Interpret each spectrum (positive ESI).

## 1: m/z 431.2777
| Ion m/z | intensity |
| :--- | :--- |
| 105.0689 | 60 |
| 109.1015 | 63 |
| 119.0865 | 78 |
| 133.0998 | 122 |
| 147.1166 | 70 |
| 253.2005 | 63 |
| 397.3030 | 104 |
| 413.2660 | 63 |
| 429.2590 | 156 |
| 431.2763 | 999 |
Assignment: The ion is C24H40NaO5+. This scan alone may not settle the call. RT = 340 s

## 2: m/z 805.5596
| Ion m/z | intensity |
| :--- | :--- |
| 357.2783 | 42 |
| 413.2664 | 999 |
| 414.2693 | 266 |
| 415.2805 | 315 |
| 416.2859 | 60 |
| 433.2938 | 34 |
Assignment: Tentatively CC(CCC(=O)O)C1CCC2C3C(O)CC4CC(OC(=O)CCC(C)C5CCC6C7C(O)CC8CC(O)CCC8(C)C7CC(O)C56C)CCC4(C)C3CCC12C or a related isomer (C48H78O8, [M+Na]+). Another ion of the same compound would help confirm this. Confidence 0.51. RT = 381 s.
Peak formulas, by exact mass: 357.2783 C24H37O2+; 413.2664 C24H38NaO4+; 415.2805 C24H40NaO4+

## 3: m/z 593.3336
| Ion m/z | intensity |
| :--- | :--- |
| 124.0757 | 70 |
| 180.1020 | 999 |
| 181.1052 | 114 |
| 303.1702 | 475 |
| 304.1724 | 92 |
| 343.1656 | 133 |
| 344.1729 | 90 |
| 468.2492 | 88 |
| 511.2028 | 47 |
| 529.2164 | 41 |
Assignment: Tentatively Urobilinogen, CCC1=C(C)C(Cc2[nH]c(Cc3[nH]c(CC4NC(=O)C(C)=C4CC)c(C)c3CCC(=O)O)c(CCC(=O)O)c2C)NC1=O (C33H44N4O6, [M+H]+). Class: Tetrapyrroles and derivatives. Confidence 0.64. RT = 337 s.
Peak formulas, by exact mass: 124.0757 C7H10NO+; 180.1020 C10H14NO2+; 303.1702 C17H23N2O3+; 343.1656 C19H23N2O4+; 468.2492 C26H34N3O5+
Chance of each structure for C33H44N4O6 [M+H]+: Urobilinogen, CCC1=C(C)C(Cc2[nH]c(Cc3[nH]c(CC4NC(=O)C(C)=C4CC)c(C)c3CCC(=O)O)c(CCC(=O)O)c2C)NC1=O 0.64; CCC1=C(C)C(Cc2[nH]c(Cc3[nH]c(CC4NC(=O)C(CC)=C4C)c(C)c3CCC(=O)O)c(CCC(=O)O)c2C)NC1=O 0.06; not listed 0.30

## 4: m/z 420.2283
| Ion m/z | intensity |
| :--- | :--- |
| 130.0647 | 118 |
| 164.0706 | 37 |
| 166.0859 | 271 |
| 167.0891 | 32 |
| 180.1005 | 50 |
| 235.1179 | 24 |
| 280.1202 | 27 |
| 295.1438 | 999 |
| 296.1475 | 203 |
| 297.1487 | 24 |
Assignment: Best ion formula, uncertain: C25H30N3O3+. Confidence 0.61. RT = 323 s.
Peak formulas, by exact mass: 130.0647 C9H8N+; 166.0859 C9H12NO2+; 295.1438 C18H19N2O2+

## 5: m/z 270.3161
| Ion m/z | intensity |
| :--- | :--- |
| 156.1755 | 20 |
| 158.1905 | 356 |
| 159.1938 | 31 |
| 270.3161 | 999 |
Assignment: Likely Dimethyldioctylammonium, CCCCCCCC[N+](C)(C)CCCCCCCC (C18H40N, [M]+). Class: Organonitrogen compounds. Confidence 0.83. RT = 383 s.
Peak formulas, by exact mass: 156.1755 C10H22N+; 158.1905 C10H24N+; 270.3161 C18H40N+ (precursor)
Chance of each structure for C18H40N [M]+: Dimethyldioctylammonium, CCCCCCCC[N+](C)(C)CCCCCCCC 0.83; not listed 0.17

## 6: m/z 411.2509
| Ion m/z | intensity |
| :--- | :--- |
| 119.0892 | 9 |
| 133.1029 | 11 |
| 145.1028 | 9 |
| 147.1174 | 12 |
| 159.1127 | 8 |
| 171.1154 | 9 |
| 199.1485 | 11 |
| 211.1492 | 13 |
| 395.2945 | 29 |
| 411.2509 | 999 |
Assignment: Best ion formula, uncertain: C24H36NaO4+. RT = 364 s

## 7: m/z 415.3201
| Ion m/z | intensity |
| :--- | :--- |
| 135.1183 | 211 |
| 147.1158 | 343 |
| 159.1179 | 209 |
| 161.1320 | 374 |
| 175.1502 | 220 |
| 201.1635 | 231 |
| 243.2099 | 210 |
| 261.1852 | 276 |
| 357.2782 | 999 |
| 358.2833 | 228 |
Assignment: Tentatively CC(CCC(=O)OCCCO)C1CCC2C3CCC4CC(O)CCC4(C)C3CC(O)C12C or a related isomer (C27H46O5, [M+H-2H2O]+). Class: Steroids and steroid derivatives. Confidence 0.61. RT = 353 s.
Peak formulas, by exact mass: 161.1320 C12H17+; 201.1635 C15H21+; 243.2099 C18H27+; 261.1852 C17H25O2+; 357.2782 C24H37O2+
Chance of each structure: CC(CCC(=O)OCCCO)C1CCC2C3CCC4CC(O)CCC4(C)C3CC(O)C12C as [M+H-2H2O]+ 0.30; CC(CCC(=O)OCCCO)C1CCC2C3C(O)CC4CC(O)CCC4(C)C3CCC12C as [M+H-2H2O]+ 0.14; C=CCOC(=O)CCC(C)C1CCC2C3CCC4CC(O)CCC4(C)C3CC(O)C12C as [M+H-H2O]+ 0.07; COCCOC(=O)CCC(C)C1CCC2C3CCC4CC(O)CCC4(C)C3CC(O)C12C as [M+H-2H2O]+ 0.03; not listed 0.46

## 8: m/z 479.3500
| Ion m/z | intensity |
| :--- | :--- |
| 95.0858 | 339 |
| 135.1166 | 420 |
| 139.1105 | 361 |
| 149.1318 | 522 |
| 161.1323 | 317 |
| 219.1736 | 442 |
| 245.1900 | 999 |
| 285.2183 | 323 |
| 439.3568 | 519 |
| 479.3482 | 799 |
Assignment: Small ions: 161.1323 C12H17+, 149.1318 C11H17+, 135.1166 C10H15+, 95.0858 C7H11+. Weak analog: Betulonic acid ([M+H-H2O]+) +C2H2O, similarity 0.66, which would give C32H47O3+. RT = 463 s

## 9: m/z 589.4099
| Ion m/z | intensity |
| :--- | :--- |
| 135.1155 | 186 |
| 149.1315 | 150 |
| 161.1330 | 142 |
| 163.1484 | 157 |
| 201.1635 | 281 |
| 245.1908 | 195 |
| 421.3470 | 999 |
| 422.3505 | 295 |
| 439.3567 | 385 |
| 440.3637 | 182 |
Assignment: Likely formula C35H56O7 ([M+H]+, ion C35H57O7+). Confidence 0.77. RT = 345 s.
Peak formulas, by exact mass: 149.1315 C11H17+; 161.1330 C12H17+; 163.1484 C12H19+; 201.1635 C15H21+; 245.1908 C17H25O+; 421.3470 C30H45O+; 439.3567 C30H47O2+; 440.3637 C30H48O2+•

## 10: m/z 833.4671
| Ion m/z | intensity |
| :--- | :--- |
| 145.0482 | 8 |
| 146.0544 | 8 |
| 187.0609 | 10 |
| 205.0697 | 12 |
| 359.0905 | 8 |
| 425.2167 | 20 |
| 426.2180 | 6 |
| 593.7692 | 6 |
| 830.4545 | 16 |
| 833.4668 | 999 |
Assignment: Best ion formula, uncertain: C43H70NaO14+. This scan alone may not settle the call. Confidence 0.78. RT = 341 s.
Peak formulas, by exact mass: 187.0609 C8H11O5+; 205.0697 C8H13O6+; 833.4668 C43H70NaO14+ (precursor)

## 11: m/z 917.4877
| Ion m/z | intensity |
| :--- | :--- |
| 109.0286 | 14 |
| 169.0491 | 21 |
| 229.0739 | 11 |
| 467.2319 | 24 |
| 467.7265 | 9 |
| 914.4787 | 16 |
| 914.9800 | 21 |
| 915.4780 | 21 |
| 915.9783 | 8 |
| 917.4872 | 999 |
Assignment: Best ion formula, uncertain: C47H74NaO16+. This scan alone may not settle the call. RT = 388 s

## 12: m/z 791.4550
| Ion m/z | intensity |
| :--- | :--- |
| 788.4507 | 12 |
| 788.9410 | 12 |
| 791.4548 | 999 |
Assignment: The ion is C41H68NaO13+. Another ion of the same compound would help confirm this. RT = 325 s

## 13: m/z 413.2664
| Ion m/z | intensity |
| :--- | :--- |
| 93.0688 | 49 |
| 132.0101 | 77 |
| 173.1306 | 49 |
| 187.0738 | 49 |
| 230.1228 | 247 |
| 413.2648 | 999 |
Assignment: Best ion formula, uncertain: C24H38NaO4+. This scan alone may not settle the call. RT = 306 s

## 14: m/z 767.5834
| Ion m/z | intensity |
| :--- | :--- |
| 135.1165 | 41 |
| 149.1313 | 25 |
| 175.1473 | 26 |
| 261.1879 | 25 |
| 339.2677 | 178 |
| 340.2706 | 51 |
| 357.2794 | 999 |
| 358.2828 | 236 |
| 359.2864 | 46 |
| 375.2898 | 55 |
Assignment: Tentatively CC(CCC(=O)OC1CCC2(C)C(CCC3C2CC(O)C2(C)C(C(C)CCC(=O)O)CCC32)C1)C1CCC2C3CCC4CC(O)CCC4(C)C3CC(O)C12C or a related isomer (C48H78O7, [M+H]+). Class: Steroids and steroid derivatives. Confidence 0.52. RT = 356 s.
Peak formulas, by exact mass: 135.1165 C10H15+; 339.2677 C24H35O+; 357.2794 C24H37O2+; 375.2898 C24H39O3+
Chance of each structure for C48H78O7 [M+H]+: CC(CCC(=O)OC1CCC2(C)C(C1)CC(O)C1C2CCC2(C)C(C(C)CCC(=O)O)CCC12)C1CCC2C3C(O)CC4CC(O)CCC4(C)C3CCC12C 0.12; CC(CCC(=O)OC1CCC2(C)C(CCC3C2CC(O)C2(C)C(C(C)CCC(=O)O)CCC32)C1)C1CCC2C3CCC4CC(O)CCC4(C)C3CC(O)C12C 0.08; CC(CCC(=O)O)C1CCC2C3C(O)CC4CC(OC(=O)CCC(C)C5CCC6C7CCC8CC(O)CCC8(C)C7CC(O)C56C)CCC4(C)C3CCC12C 0.03; CC(CCC(=O)OC1CCC2(C)C(C1)CC(O)C1C2CCC2(C)C(C(C)CCC(=O)O)CCC12)C1CCC2C3CC(O)C4CC(O)CCC4(C)C3CCC12C 0.03; CC(CCC(=O)OC1CC2CC(O)CCC2(C)C2CCC3(C)C(C(C)CCC(=O)O)CCC3C12)C1CCC2C3C(O)CC4CC(O)CCC4(C)C3CCC12C 0.03; not listed 0.71

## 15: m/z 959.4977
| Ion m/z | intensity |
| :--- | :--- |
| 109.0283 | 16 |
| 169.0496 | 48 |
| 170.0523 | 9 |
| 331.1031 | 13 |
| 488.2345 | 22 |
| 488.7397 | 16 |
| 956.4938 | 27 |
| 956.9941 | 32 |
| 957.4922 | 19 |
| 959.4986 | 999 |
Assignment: Likely formula C49H76O17 ([M+Na]+, ion C49H76NaO17+). Class: Prenol lipids. Another ion of the same compound would help confirm this. Confidence 0.82. RT = 412 s.
Peak formulas, by exact mass: 109.0283 C6H5O2+; 169.0496 C8H9O4+; 331.1031 C14H19O9+

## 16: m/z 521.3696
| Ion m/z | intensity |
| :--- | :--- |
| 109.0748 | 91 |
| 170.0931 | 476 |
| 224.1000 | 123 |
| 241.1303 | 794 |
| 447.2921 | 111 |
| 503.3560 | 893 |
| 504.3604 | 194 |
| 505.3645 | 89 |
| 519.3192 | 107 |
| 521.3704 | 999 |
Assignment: The ion is C28H49N4O5+. This scan alone may not settle the call. RT = 320 s

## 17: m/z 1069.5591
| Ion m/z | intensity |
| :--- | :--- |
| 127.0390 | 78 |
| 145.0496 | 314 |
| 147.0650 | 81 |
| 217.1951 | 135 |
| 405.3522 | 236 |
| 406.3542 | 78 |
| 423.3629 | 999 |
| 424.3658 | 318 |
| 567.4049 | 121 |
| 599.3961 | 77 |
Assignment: Likely Soyasaponin bg, CC1=C(O)C(=O)CC(OC2CC(C)(C)CC3C4=CCC5C6(C)CCC(OC7OC(C(=O)O)C(O)C(O)C7OC7OC(CO)C(O)C(O)C7OC7OC(C)C(O)C(O)C7O)C(C)(CO)C6CCC5(C)C4(C)CCC23C)O1 or a close isomer (C54H84O21, [M+H]+). Confidence 0.72. RT = 354 s.
Peak formulas, by exact mass: 127.0390 C6H7O3+; 145.0496 C6H9O4+; 147.0650 C6H11O4+; 217.1951 C16H25+; 405.3522 C30H45+; 423.3629 C30H47O+; 599.3961 C36H55O7+
Chance of each structure for C54H84O21 [M+H]+: Soyasaponin bg, CC1=C(O)C(=O)CC(OC2CC(C)(C)CC3C4=CCC5C6(C)CCC(OC7OC(C(=O)O)C(O)C(O)C7OC7OC(CO)C(O)C(O)C7OC7OC(C)C(O)C(O)C7O)C(C)(CO)C6CCC5(C)C4(C)CCC23C)O1 0.72; not listed 0.28

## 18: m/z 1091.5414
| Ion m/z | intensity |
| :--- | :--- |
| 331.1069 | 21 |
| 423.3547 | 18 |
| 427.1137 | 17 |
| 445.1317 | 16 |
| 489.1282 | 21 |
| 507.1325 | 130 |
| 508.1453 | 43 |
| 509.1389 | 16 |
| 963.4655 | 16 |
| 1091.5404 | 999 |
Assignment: Likely Soyasaponin bg, CC1=C(O)C(=O)CC(OC2CC(C)(C)CC3C4=CCC5C6(C)CCC(OC7OC(C(=O)O)C(O)C(O)C7OC7OC(CO)C(O)C(O)C7OC7OC(C)C(O)C(O)C7O)C(C)(CO)C6CCC5(C)C4(C)CCC23C)O1 or a close isomer (C54H84O21, [M+Na]+). Confidence 0.79. RT = 352 s.
Peak formulas, by exact mass: 445.1317 C17H26NaO12+; 1091.5404 C54H84NaO21+ (precursor)
Chance of each structure for C54H84O21 [M+Na]+: Soyasaponin bg, CC1=C(O)C(=O)CC(OC2CC(C)(C)CC3C4=CCC5C6(C)CCC(OC7OC(C(=O)O)C(O)C(O)C7OC7OC(CO)C(O)C(O)C7OC7OC(C)C(O)C(O)C7O)C(C)(CO)C6CCC5(C)C4(C)CCC23C)O1 0.79; not listed 0.21

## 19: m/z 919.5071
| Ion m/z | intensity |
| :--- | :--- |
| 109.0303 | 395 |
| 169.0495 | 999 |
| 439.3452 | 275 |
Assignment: The ion is C49H75O16+. This scan alone may not settle the call. Confidence 0.94. RT = 416 s.
Peak formulas, by exact mass: 169.0495 C8H9O4+

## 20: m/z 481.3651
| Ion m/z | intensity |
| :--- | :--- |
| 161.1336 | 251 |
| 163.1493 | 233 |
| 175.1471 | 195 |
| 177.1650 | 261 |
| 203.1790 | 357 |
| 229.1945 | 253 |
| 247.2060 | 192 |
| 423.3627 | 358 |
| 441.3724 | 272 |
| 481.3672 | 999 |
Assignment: Likely formula C30H50O3 ([M+Na]+, ion C30H50NaO3+). Confidence 0.86. RT = 452 s.
Peak formulas, by exact mass: 203.1790 C15H23+; 229.1945 C17H25+; 247.2060 C17H27O+; 423.3627 C30H47O+; 481.3672 C30H50NaO3+ (precursor)

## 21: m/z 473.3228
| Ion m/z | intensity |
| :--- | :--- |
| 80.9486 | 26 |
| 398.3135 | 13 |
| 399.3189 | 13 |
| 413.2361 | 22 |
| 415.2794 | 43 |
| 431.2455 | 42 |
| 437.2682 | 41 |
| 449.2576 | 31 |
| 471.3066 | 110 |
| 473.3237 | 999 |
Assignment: Likely formula C27H46O5 ([M+Na]+, ion C27H46NaO5+). RT = 383 s

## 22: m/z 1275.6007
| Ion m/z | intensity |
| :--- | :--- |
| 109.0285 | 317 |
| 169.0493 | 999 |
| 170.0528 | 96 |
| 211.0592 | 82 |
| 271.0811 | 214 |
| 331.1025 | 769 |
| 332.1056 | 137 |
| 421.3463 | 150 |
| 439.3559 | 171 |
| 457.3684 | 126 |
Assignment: Likely Soyasaponin Af, CC(=O)OCC1OC(OC2C(O)COC(OC3C(O)C(C)(C)CC4C5=CCC6C7(C)CCC(OC8OC(C(=O)O)C(O)C(O)C8OC8OC(CO)C(O)C(O)C8O)C(C)(CO)C7CCC6(C)C5(C)CCC43C)C2O)C(OC(C)=O)C(OC(C)=O)C1OC(C)=O or a close isomer (C61H94O28, [M+H]+). Class: Organooxygen compounds. Confidence 0.78. RT = 321 s.
Peak formulas, by exact mass: 109.0285 C6H5O2+; 169.0493 C8H9O4+; 211.0592 C10H11O5+; 271.0811 C12H15O7+; 331.1025 C14H19O9+; 421.3463 C30H45O+; 439.3559 C30H47O2+; 457.3684 C30H49O3+
Chance of each structure for C61H94O28 [M+H]+: Soyasaponin Af, CC(=O)OCC1OC(OC2C(O)COC(OC3C(O)C(C)(C)CC4C5=CCC6C7(C)CCC(OC8OC(C(=O)O)C(O)C(O)C8OC8OC(CO)C(O)C(O)C8O)C(C)(CO)C7CCC6(C)C5(C)CCC43C)C2O)C(OC(C)=O)C(OC(C)=O)C1OC(C)=O 0.78; not listed 0.22

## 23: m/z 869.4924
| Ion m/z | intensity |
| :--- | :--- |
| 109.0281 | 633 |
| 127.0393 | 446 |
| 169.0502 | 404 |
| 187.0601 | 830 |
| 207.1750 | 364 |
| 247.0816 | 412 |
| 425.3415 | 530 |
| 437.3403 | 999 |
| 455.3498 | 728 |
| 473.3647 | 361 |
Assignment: Small ions: 127.0393 C6H7O3+. RT = 327 s

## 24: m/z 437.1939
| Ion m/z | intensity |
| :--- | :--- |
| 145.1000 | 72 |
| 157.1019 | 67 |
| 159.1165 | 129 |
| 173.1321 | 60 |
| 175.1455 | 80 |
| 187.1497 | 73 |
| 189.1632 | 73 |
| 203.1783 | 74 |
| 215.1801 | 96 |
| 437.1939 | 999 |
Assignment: Tentatively Eplerenone, COC(=O)C1CC2=CC(=O)CCC2(C)C23OC2CC2(C)C(CCC24CCC(=O)O4)C13 (C24H30O6, [M+Na]+). This scan alone may not settle the call. Confidence 0.52. RT = 368 s.
Peak formulas, by exact mass: 157.1019 C12H13+; 159.1165 C12H15+; 173.1321 C13H17+; 189.1632 C14H21+; 215.1801 C16H23+; 437.1939 C24H30NaO6+ (precursor)
Chance of each structure for C24H30O6 [M+Na]+: Eplerenone, COC(=O)C1CC2=CC(=O)CCC2(C)C23OC2CC2(C)C(CCC24CCC(=O)O4)C13 0.52; not listed 0.48

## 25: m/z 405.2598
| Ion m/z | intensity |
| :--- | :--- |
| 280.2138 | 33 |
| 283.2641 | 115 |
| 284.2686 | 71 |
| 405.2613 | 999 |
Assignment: Best ion formula, uncertain: C22H38NaO5+. This scan alone may not settle the call. Confidence 0.70. RT = 421 s.
Peak formulas, by exact mass: 283.2641 C18H35O2+; 405.2613 C22H38NaO5+ (precursor)
Chance of each structure for C22H38O5 [M+Na]+: Unoprostone, CCCCCCCC(=O)CCC1C(O)CC(O)C1CC=CCCCC(=O)O 0.14; not listed 0.86

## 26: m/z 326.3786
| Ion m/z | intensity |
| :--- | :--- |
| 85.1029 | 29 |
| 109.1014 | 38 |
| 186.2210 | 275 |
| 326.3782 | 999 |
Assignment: Tentatively Didecyl-dimethylammonium, CCCCCCCCCC[N+](C)(C)CCCCCCCCCC or a related isomer (C22H48N, [M]+). Class: Organonitrogen compounds. Confidence 0.68. RT = 455 s.
Peak formulas, by exact mass: 186.2210 C12H28N+; 326.3782 C22H48N+ (precursor)
Chance of each structure for C22H48N [M]+: Didecyl-dimethylammonium, CCCCCCCCCC[N+](C)(C)CCCCCCCCCC 0.68; not listed 0.32

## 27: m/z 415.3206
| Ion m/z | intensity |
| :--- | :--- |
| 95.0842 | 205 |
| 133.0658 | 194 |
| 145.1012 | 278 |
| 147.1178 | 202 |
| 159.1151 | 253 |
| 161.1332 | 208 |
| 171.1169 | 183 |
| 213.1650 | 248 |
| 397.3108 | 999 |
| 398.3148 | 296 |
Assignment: The ion is C27H43O3+. Class: Steroids and steroid derivatives. This scan alone may not settle the call. Confidence 0.98. RT = 386 s.
Peak formulas, by exact mass: 145.1012 C11H13+; 147.1178 C11H15+; 161.1332 C12H17+; 171.1169 C13H15+; 397.3108 C27H41O2+

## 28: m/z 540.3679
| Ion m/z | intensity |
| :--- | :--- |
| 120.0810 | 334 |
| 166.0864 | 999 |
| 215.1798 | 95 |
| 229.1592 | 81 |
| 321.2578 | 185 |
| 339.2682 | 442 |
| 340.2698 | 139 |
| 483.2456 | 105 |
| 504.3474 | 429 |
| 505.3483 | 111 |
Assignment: Likely Phe-DCA, CC(CCC(=O)NC(Cc1ccccc1)C(=O)O)C1CCC2C3CCC4CC(O)CCC4(C)C3CC(O)C12C (C33H49NO5, [M+H]+). Class: Steroids and steroid derivatives. Confidence 0.73. RT = 396 s.
Peak formulas, by exact mass: 120.0810 C8H10N+ phenylalanine immonium; 166.0864 C9H12NO2+ from *NC(Cc1ccccc1)C(=O)O; 215.1798 C16H23+; 229.1592 C16H21O+; 321.2578 C24H33+; 339.2682 C24H35O+; 504.3474 C33H46NO3+
Chance of each structure for C33H49NO5 [M+H]+: Phe-DCA, CC(CCC(=O)NC(Cc1ccccc1)C(=O)O)C1CCC2C3CCC4CC(O)CCC4(C)C3CC(O)C12C 0.73; Phenylalanine conjugated chenodeoxycholic acid, CC(CCC(=O)NC(Cc1ccccc1)C(=O)O)C1CCC2C3C(O)CC4CC(O)CCC4(C)C3CCC12C 0.04; not listed 0.23

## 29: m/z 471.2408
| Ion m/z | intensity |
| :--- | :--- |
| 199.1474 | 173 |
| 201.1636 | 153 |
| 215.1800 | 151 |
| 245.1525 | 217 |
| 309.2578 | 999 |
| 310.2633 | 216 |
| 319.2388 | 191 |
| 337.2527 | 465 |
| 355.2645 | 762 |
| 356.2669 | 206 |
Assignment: Likely formula C24H38O7S ([M+H]+, ion C24H39O7S+). RT = 317 s

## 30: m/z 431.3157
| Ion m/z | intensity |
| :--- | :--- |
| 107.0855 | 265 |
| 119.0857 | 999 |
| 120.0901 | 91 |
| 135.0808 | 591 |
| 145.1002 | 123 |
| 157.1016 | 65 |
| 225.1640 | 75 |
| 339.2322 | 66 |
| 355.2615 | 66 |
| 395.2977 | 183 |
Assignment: Likely formula C27H42O4 ([M+H]+, ion C27H43O4+). Confidence 0.79. RT = 366 s.
Peak formulas, by exact mass: 107.0855 C8H11+; 119.0857 C9H11+; 135.0808 C9H11O+; 157.1016 C12H13+; 225.1640 C17H21+; 355.2615 C24H35O2+

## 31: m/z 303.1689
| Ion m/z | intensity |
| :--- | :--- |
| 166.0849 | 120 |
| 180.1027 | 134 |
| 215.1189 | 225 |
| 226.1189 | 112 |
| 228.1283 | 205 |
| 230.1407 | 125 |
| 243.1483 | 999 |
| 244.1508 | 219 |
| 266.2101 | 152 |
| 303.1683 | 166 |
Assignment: Tentatively CCC1=C(C)C(=O)NC1=Cc1[nH]c(C)c(CCC(=O)O)c1C or a related isomer (C17H22N2O3, [M+H]+). This scan alone may not settle the call. Confidence 0.51. RT = 308 s.
Peak formulas, by exact mass: 180.1027 C10H14NO2+; 215.1189 C13H15N2O+; 230.1407 C14H18N2O+•; 243.1483 C15H19N2O+; 303.1683 C17H23N2O3+ (precursor)
Chance of each structure for C17H22N2O3 [M+H]+: CCC1=C(C)C(=O)NC1=Cc1[nH]c(C)c(CCC(=O)O)c1C 0.18; CCC1=C(CC)C(=Cc2[nH]cc(CCC(=O)O)c2C)NC1=O 0.04; CCC1=C(C)C(=O)NC1=Cc1cc(C)c(CCCC(=O)O)[nH]1 0.03; not listed 0.75

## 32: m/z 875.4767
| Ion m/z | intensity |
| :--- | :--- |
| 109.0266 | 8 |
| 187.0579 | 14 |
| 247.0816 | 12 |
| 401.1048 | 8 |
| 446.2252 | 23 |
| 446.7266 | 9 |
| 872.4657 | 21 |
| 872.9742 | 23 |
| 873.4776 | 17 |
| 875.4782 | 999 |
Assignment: The ion is C45H72NaO15+. Another ion of the same compound would help confirm this. RT = 363 s

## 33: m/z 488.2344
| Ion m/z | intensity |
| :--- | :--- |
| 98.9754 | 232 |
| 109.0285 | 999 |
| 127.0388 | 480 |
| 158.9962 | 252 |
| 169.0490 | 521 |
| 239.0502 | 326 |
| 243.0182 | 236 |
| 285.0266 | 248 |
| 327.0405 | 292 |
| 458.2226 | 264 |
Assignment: Neutral losses: CH2O to 458.2226. Small ions: 109.0285 C6H5O2+. RT = 412 s

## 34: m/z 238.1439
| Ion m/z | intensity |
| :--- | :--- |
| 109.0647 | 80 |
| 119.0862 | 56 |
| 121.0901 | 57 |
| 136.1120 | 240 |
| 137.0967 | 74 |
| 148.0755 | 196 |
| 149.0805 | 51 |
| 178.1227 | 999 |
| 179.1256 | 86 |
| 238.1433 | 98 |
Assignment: Likely formula C13H19NO3 ([M+H]+, ion C13H20NO3+). Confidence 0.86. RT = 318 s.
Peak formulas, by exact mass: 109.0647 C7H9O+; 119.0862 C9H11+; 136.1120 C9H14N+; 137.0967 C9H13O+; 148.0755 C9H10NO+; 178.1227 C11H16NO+; 238.1433 C13H20NO3+ (precursor)

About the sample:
Organism: Acinonyx jubatus
Instrument: maXis
Preparation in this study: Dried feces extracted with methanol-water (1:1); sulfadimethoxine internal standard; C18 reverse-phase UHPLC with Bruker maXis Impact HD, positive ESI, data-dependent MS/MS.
Run details: time: DAY 22; health: healthy; method: C18 positive ESI maXis; material: feces
Data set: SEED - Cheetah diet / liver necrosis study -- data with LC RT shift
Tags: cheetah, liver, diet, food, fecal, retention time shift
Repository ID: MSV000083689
